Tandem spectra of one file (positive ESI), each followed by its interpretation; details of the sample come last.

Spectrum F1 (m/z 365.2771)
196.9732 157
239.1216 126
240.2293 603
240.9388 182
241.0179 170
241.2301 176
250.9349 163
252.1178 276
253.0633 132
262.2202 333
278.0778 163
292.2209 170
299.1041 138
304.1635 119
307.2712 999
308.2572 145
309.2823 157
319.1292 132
Lauramidopropyl betaine, CCCCCCCCCCCC(=O)NCCC[N+](C)(C)CC(=O)[O-] or a close isomer (C19H38N2O3, [M+Na]+). Some main peaks are unassigned, so the spectrum may be mixed. Retention 6.0 min.

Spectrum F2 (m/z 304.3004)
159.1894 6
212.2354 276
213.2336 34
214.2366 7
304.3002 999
Tentative composition C21H38N+. Retention 7.8 min.

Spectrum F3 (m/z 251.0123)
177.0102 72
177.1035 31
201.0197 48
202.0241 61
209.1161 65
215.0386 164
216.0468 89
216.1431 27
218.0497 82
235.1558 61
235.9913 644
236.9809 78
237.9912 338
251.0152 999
Tentative composition C12H9Cl2N2+. Retention 9.2 min.

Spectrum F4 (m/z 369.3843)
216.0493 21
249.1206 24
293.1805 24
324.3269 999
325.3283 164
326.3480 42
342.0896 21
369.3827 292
Tentative composition C23H49N2O+. Retention 9.4 min.
Chance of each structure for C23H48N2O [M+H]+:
- Stearamidopropyl dimethylamine, CCCCCCCCCCCCCCCCCC(=O)NCCCN(C)C: 46%
- N-[3-(dimethylamino)propyl]-16-methylheptadecanamide, CC(C)CCCCCCCCCCCCCCC(=O)NCCCN(C)C: 8%
- none of these: 46%
Annotated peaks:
- 324.3269: C21H42NO+ (loss of C2H7N)
- 369.3827: precursor

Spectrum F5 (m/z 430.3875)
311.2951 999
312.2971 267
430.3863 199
Tentatively bis(2-hydroxyethyl)-methyl-(2-octadecanoyloxyethyl)azanium, CCCCCCCCCCCCCCCCCC(=O)OCC[N+](C)(CCO)CCO or a related isomer (C25H52NO4, [M]+). This scan alone may not settle the call. Retention 9.5 min.
Chance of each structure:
- bis(2-hydroxyethyl)-methyl-(2-octadecanoyloxyethyl)azanium, CCCCCCCCCCCCCCCCCC(=O)OCC[N+](C)(CCO)CCO as [M]+: 56%
- 2-(2-prop-2-enoxyethoxy)ethyl octadecanoate, C=CCOCCOCCOC(=O)CCCCCCCCCCCCCCCCC as [M+NH4]+: 3%
- 2-[2-[2-(methylamino)ethoxy]ethoxy]ethyl octadecanoate, CCCCCCCCCCCCCCCCCC(=O)OCCOCCOCCNC as [M+H]+: 3%
- none of these: 38%
Annotated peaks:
- 311.2951: C20H39O2+
- 430.3863: precursor

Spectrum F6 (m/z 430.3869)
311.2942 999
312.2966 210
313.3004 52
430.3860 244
Tentatively bis(2-hydroxyethyl)-methyl-(2-octadecanoyloxyethyl)azanium, CCCCCCCCCCCCCCCCCC(=O)OCC[N+](C)(CCO)CCO or a related isomer (C25H52NO4, [M]+). Retention 9.5 min.
Chance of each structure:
- bis(2-hydroxyethyl)-methyl-(2-octadecanoyloxyethyl)azanium, CCCCCCCCCCCCCCCCCC(=O)OCC[N+](C)(CCO)CCO as [M]+: 62%
- 2-(2-prop-2-enoxyethoxy)ethyl octadecanoate, C=CCOCCOCCOC(=O)CCCCCCCCCCCCCCCCC as [M+NH4]+: 4%
- 2-[2-[2-(methylamino)ethoxy]ethoxy]ethyl octadecanoate, CCCCCCCCCCCCCCCCCC(=O)OCCOCCOCCNC as [M+H]+: 3%
- none of these: 31%
Annotated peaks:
- 311.2942: C20H39O2+
- 430.3860: precursor

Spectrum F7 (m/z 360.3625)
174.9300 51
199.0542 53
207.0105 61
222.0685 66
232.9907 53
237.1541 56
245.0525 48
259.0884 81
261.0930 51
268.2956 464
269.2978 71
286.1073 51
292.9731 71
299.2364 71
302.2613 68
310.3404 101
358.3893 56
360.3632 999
Tentative composition C25H46N+. Retention 9.9 min.

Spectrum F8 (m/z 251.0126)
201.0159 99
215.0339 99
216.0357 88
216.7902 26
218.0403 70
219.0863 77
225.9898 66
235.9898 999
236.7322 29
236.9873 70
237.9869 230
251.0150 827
Tentative composition C12H9Cl2N2+. Retention 10.0 min.
Chance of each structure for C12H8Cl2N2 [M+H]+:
- Bauerine B, Cn1c2cnccc2c2ccc(Cl)c(Cl)c21: 11%
- none of these: 89%
Annotated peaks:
- 235.9898: C11H6Cl2N2+•
- 251.0150: precursor

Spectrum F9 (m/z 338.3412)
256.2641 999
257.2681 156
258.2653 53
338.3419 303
Likely N-cyclohexylhexadecanamide, CCCCCCCCCCCCCCCC(=O)NC1CCCCC1 or a close isomer (C22H43NO, [M+H]+). Retention 13.2 min.
Chance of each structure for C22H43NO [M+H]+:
- N-cyclohexylhexadecanamide, CCCCCCCCCCCCCCCC(=O)NC1CCCCC1: 72%
- none of these: 28%
Annotated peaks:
- 256.2641: C16H34NO+ (loss of C6H10)
- 338.3419: precursor

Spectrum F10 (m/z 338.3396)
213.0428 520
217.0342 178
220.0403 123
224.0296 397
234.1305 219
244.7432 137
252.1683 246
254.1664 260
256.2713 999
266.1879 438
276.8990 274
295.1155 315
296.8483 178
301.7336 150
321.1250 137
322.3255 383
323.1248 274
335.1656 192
Ion formula C22H44NO+; adduct and structure open. This scan alone may not settle the call. Some main peaks are unassigned, so the spectrum may be mixed. Retention 13.4 min.

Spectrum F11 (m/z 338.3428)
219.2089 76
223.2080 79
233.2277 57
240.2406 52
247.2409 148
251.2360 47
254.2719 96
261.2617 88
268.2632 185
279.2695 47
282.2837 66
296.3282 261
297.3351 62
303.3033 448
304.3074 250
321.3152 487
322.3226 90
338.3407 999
Tentatively the lipid FA 22:1 amide (C22H43NO, [M+H]+). Retention 13.5 min.

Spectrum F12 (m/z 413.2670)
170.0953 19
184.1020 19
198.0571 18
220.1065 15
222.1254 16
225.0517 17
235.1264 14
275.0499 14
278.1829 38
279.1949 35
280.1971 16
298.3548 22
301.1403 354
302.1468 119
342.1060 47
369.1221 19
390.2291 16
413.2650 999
Tentative composition C24H38NaO4+. Likely class: Benzene and substituted derivatives. Retention 13.6 min.
Annotated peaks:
- 279.1949: C17H27O3+
- 301.1403: C16H22NaO4+
- 413.2650: precursor

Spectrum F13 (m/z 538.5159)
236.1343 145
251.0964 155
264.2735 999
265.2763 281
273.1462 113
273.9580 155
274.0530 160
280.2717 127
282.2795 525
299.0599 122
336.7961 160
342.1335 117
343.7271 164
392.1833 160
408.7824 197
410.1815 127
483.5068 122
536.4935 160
Tentative composition C34H68NO3+. Some main peaks are unassigned, so the spectrum may be mixed. Retention 13.8 min.

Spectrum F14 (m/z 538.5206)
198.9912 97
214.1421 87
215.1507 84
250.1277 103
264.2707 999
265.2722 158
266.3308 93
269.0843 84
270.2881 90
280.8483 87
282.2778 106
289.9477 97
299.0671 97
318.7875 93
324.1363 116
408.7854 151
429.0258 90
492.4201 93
Tentative composition C34H68NO3+. Retention 13.8 min.

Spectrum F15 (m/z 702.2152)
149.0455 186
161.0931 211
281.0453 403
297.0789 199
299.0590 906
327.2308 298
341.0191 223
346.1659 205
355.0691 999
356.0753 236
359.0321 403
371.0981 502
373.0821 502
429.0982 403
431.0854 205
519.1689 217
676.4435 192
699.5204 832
Reads as siloxane background ion. This scan alone may not settle the call. Retention 14.2 min.

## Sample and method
Organism or sample type: Cyanobacteria
Instrument: microTOF LC
Preparation in this study: Crude extracts and 75% and 100% MeOH fractions after C8 chromatography; analysed by LC-MS on a microTOF LC instrument.
Sample metadata: material: culture extract; setting: freshwater; method: microTOF LC
Dataset: Freshwater Cyanobacteria Crudes and Fractions University of Hawaii at Manoa
